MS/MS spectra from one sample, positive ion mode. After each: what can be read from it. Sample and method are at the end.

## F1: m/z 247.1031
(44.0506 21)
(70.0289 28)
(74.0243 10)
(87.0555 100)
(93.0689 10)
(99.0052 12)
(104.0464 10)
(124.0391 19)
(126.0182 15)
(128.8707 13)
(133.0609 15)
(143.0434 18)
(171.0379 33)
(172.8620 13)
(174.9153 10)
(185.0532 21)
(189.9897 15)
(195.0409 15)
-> Low-mass fragments fit 126.0182 C5H4NO3+, 87.0555 C3H7N2O+, 74.0243 C2H4NO2+, 70.0289 C3H4NO+, 44.0506 C2H6N+. Formula: undetermined. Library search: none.

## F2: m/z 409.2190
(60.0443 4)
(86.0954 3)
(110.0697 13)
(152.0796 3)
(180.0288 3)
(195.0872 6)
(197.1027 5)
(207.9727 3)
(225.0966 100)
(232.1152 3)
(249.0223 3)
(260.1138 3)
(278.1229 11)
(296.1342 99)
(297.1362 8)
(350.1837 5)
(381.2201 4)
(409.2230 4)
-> Best ion formula, uncertain: C18H29N6O5+.
Fragment ions: 195.0872 C8H11N4O2+ | 197.1027 C8H13N4O2+ | 225.0966 C9H13N4O3+ | 278.1229 C12H16N5O3+ | 296.1342 C12H18N5O4+ | 350.1837 C16H24N5O4+ (loss of C2H5NO) | 409.2230 C18H29N6O5+ (precursor)

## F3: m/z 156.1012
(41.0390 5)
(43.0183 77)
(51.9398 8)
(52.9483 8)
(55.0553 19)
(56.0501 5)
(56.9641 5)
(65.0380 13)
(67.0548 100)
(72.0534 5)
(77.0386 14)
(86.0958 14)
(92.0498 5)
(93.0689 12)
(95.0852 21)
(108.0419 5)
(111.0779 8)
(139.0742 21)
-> Ion C8H14NO2+, likely [M+H]+ of C8H13NO2; structure open.
Fragment ions: 41.0390 C3H5+ | 43.0183 C2H3O+ | 55.0553 C4H7+ | 56.0501 C3H6N+ | 65.0380 C5H5+ (loss of C3H9NO2) | 67.0548 C5H7+ (loss of C3H7NO2) | 77.0386 C6H5+ (loss of C2H9NO2) | 86.0958 C5H12N+ (loss of C3H2O2) | 92.0498 C6H6N+ (loss of C2H8O2) | 93.0689 C7H9+ (loss of CH5NO2) | 95.0852 C7H11+ (loss of CH3NO2) | 139.0742 C8H11O2+ (loss of NH3)

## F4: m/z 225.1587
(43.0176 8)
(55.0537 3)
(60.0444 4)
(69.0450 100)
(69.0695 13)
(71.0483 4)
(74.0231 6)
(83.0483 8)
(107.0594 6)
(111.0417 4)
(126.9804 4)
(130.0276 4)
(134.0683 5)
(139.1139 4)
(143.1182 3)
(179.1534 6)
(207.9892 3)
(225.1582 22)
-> Best ion formula, uncertain: C12H21N2O2+.
Fragment ions: 43.0176 C2H3O+ | 69.0450 C3H5N2+ | 69.0695 C5H9+ | 74.0231 C2H4NO2+ | 83.0483 C5H7O+ | 107.0594 C6H7N2+ | 179.1534 C11H19N2+ (loss of CH2O2) | 225.1582 C12H21N2O2+ (precursor)

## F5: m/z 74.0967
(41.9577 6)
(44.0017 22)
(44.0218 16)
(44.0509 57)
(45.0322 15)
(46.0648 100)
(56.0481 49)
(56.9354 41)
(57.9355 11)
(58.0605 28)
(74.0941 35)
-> Best ion formula, uncertain: C4H12N+. The call may need more than this one scan.

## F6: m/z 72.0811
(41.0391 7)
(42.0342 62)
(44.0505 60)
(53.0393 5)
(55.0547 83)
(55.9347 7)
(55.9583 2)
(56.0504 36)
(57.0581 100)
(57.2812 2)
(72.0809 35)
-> Ion C4H10N+, likely [M+H]+ of C4H9N; structure open.
Fragment ions: 41.0391 C3H5+ (loss of CH5N) | 42.0342 C2H4N+ (loss of C2H6) | 44.0505 C2H6N+ (loss of C2H4) | 55.0547 C4H7+ (loss of NH3) | 56.0504 C3H6N+ (loss of CH4) | 72.0809 C4H10N+ (precursor)

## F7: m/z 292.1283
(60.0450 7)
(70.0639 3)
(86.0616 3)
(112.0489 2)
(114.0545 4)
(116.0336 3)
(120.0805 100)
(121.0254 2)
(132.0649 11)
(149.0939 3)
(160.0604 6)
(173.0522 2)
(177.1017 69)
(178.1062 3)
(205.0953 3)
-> Formula candidates: C14H18N3O4+ 0.55. Top candidate: [M+H]+ of C14H17N3O4. Assuming C14H18N3O4+: assigned ions: 177.1017 C10H13N2O+, 160.0604 C6H10NO4+, 132.0649 C5H10NO3+, 120.0805 C8H10N+, 60.0450 C2H6NO+. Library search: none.

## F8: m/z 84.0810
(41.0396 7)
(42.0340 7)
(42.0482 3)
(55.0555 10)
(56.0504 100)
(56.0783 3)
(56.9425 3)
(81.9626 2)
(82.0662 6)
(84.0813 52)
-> Ion C5H10N+, likely [M+H]+ of C5H9N; structure open.
Fragment ions: 41.0396 C3H5+ (loss of C2H5N) | 42.0340 C2H4N+ (loss of C3H6) | 56.0504 C3H6N+ (loss of C2H4) | 84.0813 C5H10N+ (precursor)

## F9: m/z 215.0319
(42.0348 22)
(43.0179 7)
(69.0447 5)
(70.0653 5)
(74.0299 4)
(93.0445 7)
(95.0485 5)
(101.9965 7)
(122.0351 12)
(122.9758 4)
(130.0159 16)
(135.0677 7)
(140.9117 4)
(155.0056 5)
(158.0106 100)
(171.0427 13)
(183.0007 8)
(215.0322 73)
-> Tentatively 8-chlorotheophylline, Cn1c(=O)c2[nH]c(Cl)nc2n(C)c1=O (C7H7ClN4O2, [M+H]+). Class: Imidazopyrimidines.
Possible structures for C7H7ClN4O2 [M+H]+ (probability): 8-chlorotheophylline, Cn1c(=O)c2[nH]c(Cl)nc2n(C)c1=O (56%) | something else (44%)
Fragment ions: 42.0348 C2H4N+ | 43.0179 C2H3O+ | 69.0447 C3H5N2+ | 70.0653 C4H8N+ | 93.0445 C5H5N2+ | 122.0351 C5H4N3O+ (loss of C2H4ClNO) | 130.0159 C4H5ClN3+ (loss of C3H3NO2) | 158.0106 C5H5ClN3O+ (loss of C2H3NO) | 171.0427 C6H8ClN4+ (loss of CO2) | 215.0322 C7H8ClN4O2+ (precursor)

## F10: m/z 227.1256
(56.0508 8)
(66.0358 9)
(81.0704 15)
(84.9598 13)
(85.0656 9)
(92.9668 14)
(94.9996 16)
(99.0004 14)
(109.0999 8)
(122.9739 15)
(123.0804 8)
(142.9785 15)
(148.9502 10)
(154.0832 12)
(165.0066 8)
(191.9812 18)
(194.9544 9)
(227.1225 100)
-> Low-mass fragments fit 85.0656 C5H9O+. Formula: undetermined. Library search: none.

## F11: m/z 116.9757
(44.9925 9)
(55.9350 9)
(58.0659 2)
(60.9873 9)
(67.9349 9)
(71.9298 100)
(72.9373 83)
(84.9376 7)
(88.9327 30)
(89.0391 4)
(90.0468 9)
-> Reads as inorganic or metal-containing ion.

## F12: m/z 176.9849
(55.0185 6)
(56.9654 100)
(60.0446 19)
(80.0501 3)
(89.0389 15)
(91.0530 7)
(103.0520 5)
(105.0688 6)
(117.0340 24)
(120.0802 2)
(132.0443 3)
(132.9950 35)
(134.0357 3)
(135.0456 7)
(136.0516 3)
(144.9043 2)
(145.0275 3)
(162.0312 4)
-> Precursor loses CO2 to 132.9950. Low-mass fragments fit 55.0185 C3H3O+. Formula: undetermined. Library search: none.

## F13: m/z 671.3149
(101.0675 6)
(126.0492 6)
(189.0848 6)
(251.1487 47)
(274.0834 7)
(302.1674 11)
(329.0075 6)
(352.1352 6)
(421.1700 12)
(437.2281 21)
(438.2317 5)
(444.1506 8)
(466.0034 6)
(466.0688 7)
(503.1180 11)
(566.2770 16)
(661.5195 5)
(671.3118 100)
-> Formula: undetermined. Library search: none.

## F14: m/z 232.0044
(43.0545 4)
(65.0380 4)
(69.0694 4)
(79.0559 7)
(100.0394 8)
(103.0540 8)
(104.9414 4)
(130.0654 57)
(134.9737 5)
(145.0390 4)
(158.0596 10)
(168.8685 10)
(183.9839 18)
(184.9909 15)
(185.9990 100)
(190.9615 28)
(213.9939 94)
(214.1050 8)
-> Precursor loses H2O to 213.9939, CH2O2 to 185.9990. Low-mass fragments fit 100.0394 C4H6NO2+. Formula: undetermined. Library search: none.

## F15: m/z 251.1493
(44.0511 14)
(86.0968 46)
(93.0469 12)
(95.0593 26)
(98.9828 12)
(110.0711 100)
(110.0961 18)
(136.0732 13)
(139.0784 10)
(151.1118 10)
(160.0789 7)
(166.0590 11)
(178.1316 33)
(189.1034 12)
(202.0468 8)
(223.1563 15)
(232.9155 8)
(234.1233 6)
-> Ion C12H19N4O2+, likely [M+H]+ of C12H18N4O2; structure open. Class: Carboxylic acids and derivatives.
Possible structures for C12H18N4O2 [M+H]+ (probability): Cyclo(histidyl-leucyl), CC(C)CC1NC(=O)C(Cc2cnc[nH]2)NC1=O (14%) | something else (86%)
Fragment ions: 86.0968 C5H12N+ | 95.0593 C5H7N2+ | 110.0711 C5H8N3+ | 110.0961 C7H12N+ | 136.0732 C6H8N4+• | 151.1118 C10H15O+ | 223.1563 C11H19N4O+ (loss of CO) | 234.1233 C12H16N3O2+ (loss of NH3)

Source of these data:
Organism: Homo sapiens
Acquired on: 6545 Q-TOF LC/MS
Title: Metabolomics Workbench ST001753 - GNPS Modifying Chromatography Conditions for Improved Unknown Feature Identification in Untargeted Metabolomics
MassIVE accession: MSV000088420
